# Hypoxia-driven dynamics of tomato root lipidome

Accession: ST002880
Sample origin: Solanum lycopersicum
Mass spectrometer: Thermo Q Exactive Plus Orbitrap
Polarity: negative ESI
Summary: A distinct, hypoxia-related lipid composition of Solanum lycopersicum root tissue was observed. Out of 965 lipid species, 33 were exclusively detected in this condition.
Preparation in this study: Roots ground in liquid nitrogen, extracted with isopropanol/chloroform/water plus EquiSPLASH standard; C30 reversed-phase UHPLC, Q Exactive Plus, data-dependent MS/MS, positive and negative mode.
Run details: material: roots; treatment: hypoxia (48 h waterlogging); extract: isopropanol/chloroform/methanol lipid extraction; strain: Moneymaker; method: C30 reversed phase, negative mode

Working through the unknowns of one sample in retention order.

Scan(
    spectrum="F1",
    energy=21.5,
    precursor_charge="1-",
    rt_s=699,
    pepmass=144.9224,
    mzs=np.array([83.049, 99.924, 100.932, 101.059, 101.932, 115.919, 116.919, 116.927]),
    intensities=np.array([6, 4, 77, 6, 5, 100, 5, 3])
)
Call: Reads as inorganic or metal-containing ion.

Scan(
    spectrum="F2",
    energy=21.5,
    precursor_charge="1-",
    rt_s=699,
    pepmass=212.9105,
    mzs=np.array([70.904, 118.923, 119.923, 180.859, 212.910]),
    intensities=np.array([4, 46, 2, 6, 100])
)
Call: Reads as inorganic or metal-containing ion.

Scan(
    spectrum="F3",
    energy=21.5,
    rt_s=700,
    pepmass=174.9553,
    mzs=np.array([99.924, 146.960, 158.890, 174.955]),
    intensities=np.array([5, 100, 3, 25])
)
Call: Ion formula probably C4ClN2O4-.
Possible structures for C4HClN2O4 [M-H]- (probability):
1-chloro-1,3-diazinane-2,4,5,6-tetrone, O=C1NC(=O)N(Cl)C(=O)C1=O: 13%
O=C1NC(=O)C(=O)N(Cl)C1=O (in silico): 9%
not listed: 78%
Peaks:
174.955: C4ClN2O4- (precursor)
146.960: C3ClN2O3- (loss of CO)

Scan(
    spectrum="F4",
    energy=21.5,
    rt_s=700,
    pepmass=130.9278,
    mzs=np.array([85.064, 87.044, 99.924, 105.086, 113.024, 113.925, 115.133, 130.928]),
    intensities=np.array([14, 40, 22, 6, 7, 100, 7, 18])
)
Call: Reads as inorganic or metal-containing ion. The spectrum may be mixed.

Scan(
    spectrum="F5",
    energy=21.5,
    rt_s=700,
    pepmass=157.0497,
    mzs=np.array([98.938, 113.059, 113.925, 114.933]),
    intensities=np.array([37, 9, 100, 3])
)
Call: Reads as inorganic or metal-containing ion. The spectrum may be mixed.

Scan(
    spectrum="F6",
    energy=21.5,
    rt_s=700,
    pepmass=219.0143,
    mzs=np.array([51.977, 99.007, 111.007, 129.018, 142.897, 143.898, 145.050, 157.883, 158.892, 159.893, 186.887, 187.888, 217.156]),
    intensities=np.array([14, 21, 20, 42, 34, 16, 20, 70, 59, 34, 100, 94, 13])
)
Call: Reads as inorganic or metal-containing ion. The spectrum may be mixed.

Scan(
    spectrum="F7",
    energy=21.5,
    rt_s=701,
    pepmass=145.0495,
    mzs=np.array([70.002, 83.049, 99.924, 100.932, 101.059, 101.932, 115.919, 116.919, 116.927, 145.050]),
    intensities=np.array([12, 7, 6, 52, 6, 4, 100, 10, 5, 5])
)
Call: Reads as inorganic or metal-containing ion. The spectrum may be mixed.

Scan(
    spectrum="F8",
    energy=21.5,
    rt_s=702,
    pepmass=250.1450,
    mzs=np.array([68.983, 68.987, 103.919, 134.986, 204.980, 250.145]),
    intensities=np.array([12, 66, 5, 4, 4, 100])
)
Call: Reads as inorganic or metal-containing ion. A better scan would help confirm this.
